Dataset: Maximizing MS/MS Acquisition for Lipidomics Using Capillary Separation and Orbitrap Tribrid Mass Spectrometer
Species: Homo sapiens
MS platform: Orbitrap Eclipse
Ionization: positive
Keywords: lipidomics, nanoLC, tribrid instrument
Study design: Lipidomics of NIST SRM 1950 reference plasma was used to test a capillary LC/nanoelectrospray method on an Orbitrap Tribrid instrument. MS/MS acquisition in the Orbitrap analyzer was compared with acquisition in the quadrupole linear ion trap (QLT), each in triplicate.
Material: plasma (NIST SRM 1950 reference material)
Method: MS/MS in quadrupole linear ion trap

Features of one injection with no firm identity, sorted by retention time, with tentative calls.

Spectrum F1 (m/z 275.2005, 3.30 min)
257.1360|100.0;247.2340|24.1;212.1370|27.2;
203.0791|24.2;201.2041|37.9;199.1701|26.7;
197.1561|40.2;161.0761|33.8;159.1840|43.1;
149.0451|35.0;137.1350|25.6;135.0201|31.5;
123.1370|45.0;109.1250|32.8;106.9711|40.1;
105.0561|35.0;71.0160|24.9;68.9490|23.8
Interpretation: Formula: undetermined. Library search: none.

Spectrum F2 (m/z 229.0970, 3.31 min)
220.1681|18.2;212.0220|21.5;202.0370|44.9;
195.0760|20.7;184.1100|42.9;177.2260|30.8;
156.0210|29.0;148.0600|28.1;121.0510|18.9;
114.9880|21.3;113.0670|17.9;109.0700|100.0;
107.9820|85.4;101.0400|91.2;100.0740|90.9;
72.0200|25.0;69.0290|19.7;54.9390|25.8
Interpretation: Tentative composition C13H13N2O2+. This scan alone may not settle the call. Much of the strong signal is not assigned to this ion.

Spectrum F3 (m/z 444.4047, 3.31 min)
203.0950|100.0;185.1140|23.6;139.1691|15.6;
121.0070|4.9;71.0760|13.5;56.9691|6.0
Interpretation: The ion is C26H54NO4+. This scan alone may not settle the call.

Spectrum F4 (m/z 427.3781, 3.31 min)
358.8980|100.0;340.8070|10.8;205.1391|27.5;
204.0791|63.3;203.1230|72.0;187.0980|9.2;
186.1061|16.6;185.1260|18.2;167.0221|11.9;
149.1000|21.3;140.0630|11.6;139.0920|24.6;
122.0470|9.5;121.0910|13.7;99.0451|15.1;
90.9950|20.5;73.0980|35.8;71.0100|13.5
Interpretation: Tentative composition C26H51O4+. This scan alone may not settle the call. Much of the strong signal is not assigned to this ion.

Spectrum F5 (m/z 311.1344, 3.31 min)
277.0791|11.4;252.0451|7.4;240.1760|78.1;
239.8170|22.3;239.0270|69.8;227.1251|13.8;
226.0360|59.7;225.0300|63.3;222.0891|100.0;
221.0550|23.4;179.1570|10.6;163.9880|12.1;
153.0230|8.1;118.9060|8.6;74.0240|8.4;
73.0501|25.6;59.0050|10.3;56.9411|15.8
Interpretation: Reads as siloxane background ion. This scan alone may not settle the call. Estimated probability 0.93.

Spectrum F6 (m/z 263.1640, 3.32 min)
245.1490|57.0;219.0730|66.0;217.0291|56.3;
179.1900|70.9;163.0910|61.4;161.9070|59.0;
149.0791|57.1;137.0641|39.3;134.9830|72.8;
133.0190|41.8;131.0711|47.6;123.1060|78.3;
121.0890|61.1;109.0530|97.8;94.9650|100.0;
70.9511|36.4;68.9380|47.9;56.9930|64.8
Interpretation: Tentative composition C16H23O3+. Much of the strong signal is not assigned to this ion.

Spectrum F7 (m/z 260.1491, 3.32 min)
242.1771|7.8;236.8061|4.1;213.8071|5.0;
166.1461|5.1;159.9090|4.6;158.1560|6.9;
143.0330|6.1 C6H7O4+;125.9971|6.6;122.9931|6.1;
113.0590|100.0 C6H9O2+;109.0950|4.8;106.9150|4.7;
100.0050|5.8;84.0231|4.0;80.9911|5.2
Interpretation: Tentative composition C12H22NO5+. Estimated probability 0.87.

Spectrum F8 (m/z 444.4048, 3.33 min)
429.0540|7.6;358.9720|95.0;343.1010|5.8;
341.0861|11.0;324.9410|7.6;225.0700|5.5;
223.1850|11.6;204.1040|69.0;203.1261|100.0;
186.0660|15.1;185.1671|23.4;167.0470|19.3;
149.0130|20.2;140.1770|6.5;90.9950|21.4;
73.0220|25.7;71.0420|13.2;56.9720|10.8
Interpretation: Tentative composition C26H54NO4+. Much of the strong signal is not assigned to this ion.

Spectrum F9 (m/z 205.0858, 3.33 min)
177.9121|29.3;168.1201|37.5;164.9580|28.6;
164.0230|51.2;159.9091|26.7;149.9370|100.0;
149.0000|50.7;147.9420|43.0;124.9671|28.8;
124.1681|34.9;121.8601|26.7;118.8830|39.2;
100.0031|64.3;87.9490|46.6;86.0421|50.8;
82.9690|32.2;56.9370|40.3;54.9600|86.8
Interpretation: Tentative composition C12H13O3+. This scan alone may not settle the call. Much of the strong signal is not assigned to this ion.

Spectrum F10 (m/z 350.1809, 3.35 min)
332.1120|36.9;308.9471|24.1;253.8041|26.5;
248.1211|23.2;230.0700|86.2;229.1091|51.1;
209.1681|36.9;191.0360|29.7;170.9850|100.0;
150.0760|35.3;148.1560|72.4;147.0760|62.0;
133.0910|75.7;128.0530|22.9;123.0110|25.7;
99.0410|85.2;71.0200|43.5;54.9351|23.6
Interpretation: Formula: undetermined. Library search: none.

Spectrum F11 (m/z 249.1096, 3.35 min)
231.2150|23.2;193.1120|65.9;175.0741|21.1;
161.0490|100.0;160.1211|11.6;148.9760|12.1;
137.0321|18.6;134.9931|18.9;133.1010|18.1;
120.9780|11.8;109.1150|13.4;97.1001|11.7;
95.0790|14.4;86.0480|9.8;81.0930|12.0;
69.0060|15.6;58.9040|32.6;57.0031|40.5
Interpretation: Tentative composition C12H18NaO4+. This scan alone may not settle the call. Much of the strong signal is not assigned to this ion.

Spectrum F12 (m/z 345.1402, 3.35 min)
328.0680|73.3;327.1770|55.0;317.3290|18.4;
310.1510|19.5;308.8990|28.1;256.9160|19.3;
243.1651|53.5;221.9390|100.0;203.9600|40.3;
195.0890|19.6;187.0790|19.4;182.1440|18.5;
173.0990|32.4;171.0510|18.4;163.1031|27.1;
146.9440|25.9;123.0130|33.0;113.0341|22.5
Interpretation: Formula: undetermined. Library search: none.

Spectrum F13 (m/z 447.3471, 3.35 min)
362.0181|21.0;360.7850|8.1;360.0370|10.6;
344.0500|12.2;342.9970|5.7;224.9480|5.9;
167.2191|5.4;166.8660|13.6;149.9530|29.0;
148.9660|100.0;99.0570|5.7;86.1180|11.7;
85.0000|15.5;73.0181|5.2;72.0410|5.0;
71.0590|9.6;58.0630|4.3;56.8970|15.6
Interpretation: Tentative composition C28H47O4+. Much of the strong signal is not assigned to this ion.

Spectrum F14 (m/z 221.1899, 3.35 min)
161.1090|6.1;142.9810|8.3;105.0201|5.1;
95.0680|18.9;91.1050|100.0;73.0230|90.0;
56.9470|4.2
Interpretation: Reads as siloxane background ion. This scan alone may not settle the call. Estimated probability 0.93.

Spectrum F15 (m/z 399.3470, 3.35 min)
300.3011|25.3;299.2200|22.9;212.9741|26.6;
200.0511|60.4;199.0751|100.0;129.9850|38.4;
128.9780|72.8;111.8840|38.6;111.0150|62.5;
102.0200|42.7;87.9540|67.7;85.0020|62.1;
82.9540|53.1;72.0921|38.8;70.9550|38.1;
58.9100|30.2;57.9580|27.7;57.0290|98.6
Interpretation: Tentative composition C24H47O4+. Much of the strong signal is not assigned to this ion.

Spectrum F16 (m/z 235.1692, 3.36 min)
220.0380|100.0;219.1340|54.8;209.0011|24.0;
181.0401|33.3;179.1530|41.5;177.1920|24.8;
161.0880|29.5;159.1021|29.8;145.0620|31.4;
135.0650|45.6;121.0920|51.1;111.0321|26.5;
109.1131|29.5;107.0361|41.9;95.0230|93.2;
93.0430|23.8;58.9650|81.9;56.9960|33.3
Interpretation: Tentative composition C15H23O2+. Much of the strong signal is not assigned to this ion.

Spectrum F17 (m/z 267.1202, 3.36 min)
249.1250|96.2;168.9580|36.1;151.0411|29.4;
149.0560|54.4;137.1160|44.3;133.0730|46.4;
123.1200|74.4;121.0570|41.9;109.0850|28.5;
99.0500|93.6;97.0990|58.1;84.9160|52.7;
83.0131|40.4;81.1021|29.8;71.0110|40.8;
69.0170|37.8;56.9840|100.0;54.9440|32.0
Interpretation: Formula: undetermined. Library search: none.

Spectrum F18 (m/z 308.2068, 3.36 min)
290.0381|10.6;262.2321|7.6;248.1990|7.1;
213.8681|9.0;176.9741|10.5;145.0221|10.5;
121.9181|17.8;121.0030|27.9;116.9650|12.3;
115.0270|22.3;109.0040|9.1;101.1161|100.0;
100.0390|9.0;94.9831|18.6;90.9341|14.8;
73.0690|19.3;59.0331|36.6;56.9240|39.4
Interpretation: Formula: undetermined. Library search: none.

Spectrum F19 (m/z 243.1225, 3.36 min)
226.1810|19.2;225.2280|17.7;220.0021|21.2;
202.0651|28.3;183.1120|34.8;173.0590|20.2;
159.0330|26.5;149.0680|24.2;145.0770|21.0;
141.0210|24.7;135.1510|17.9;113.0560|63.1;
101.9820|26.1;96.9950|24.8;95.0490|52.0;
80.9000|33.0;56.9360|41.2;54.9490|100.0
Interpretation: Tentative composition C12H19O5+. This ion alone may not settle the call.

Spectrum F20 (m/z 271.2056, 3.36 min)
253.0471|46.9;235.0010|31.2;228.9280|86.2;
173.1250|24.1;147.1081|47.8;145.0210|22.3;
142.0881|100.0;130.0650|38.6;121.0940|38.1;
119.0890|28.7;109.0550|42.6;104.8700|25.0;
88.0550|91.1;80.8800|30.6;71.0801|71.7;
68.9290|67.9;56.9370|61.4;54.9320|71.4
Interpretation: Formula: undetermined. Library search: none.

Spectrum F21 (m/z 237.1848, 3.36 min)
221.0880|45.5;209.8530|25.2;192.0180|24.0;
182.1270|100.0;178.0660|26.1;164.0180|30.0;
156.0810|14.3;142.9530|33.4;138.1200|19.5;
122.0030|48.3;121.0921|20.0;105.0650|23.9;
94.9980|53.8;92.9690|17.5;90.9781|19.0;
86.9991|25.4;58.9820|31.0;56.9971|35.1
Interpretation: Tentative composition C15H25O2+. Much of the strong signal is not assigned to this ion.

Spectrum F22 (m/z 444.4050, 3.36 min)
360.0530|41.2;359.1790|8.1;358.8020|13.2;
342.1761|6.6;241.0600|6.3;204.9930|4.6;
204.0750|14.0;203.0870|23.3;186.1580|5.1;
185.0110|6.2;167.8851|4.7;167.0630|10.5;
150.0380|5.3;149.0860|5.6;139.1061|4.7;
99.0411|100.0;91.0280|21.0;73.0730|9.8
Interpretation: The ion is C26H54NO4+. This scan alone may not settle the call. Much of the strong signal is not assigned to this ion.

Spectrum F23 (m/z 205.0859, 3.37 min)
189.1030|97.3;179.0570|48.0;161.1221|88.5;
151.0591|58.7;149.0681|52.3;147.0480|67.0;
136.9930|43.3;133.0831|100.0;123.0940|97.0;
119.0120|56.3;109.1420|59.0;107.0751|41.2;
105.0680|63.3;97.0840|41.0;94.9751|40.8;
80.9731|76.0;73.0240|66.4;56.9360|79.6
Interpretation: Tentative composition C12H13O3+. This scan alone may not settle the call. Much of the strong signal is not assigned to this ion.

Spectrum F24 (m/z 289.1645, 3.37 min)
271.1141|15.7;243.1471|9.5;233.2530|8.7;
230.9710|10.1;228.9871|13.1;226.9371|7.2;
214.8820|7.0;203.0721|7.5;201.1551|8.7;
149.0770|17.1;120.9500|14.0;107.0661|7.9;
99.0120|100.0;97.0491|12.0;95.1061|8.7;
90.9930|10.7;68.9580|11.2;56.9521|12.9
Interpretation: Formula: undetermined. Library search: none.

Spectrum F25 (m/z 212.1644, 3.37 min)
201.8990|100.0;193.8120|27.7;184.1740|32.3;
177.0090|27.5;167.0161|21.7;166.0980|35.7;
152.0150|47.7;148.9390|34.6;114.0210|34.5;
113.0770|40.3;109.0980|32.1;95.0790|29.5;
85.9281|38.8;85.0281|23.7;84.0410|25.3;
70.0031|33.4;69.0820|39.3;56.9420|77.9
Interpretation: Tentative composition C12H22NO2+.
